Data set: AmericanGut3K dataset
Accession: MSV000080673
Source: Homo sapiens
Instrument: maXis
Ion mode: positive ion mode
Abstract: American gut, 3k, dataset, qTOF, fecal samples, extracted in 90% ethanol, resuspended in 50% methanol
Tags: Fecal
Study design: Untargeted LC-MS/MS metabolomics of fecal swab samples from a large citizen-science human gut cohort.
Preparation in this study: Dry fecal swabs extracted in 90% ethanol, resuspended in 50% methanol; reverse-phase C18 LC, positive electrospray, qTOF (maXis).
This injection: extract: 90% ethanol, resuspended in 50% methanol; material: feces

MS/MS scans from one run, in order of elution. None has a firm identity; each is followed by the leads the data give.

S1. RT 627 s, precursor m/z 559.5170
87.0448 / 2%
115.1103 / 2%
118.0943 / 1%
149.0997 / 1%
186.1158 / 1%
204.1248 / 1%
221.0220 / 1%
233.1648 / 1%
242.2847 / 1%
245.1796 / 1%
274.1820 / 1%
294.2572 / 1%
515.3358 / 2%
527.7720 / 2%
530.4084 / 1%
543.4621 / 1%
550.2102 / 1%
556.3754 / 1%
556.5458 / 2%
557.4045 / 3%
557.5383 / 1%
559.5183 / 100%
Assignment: Ion formula probably C34H68N2NaO2+. Another ion of the same compound would help confirm this.

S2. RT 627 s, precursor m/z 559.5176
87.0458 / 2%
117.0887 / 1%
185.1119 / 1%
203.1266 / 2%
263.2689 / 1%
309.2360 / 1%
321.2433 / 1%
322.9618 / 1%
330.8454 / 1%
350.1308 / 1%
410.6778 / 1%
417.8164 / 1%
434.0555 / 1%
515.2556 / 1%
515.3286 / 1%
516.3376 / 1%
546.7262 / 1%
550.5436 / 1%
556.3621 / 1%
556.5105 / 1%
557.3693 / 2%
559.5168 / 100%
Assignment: Ion formula probably C34H68N2NaO2+. Another ion of the same compound would help confirm this.

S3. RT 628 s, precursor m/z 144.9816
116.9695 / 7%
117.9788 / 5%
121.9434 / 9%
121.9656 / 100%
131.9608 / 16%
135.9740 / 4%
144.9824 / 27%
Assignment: Likely inorganic or metal-containing ion.

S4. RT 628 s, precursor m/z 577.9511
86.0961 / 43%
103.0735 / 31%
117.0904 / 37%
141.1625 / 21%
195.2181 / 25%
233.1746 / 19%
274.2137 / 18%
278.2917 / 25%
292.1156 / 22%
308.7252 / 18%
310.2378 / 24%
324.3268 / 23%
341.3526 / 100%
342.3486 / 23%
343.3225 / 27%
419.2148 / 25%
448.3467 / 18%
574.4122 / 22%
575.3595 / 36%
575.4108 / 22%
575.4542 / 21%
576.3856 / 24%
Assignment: Low-mass fragments fit 141.1625 C10H21+, 86.0961 C5H12N+.

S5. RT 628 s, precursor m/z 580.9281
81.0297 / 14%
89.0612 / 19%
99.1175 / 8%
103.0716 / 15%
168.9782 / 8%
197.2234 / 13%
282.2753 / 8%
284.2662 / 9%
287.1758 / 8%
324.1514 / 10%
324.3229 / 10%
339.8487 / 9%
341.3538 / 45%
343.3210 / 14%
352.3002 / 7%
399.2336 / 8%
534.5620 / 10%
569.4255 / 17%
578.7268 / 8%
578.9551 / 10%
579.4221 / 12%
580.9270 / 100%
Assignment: Low-mass fragments fit 99.1175 C7H15+.

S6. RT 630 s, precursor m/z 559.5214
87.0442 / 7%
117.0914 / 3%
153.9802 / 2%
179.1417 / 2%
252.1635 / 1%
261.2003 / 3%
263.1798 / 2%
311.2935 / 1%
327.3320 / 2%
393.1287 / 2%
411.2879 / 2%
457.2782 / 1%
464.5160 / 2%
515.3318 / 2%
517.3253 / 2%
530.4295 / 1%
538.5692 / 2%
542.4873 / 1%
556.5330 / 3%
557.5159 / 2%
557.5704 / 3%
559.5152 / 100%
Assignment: Low-mass fragments fit 117.0914 C6H13O2+, 87.0442 C4H7O2+.
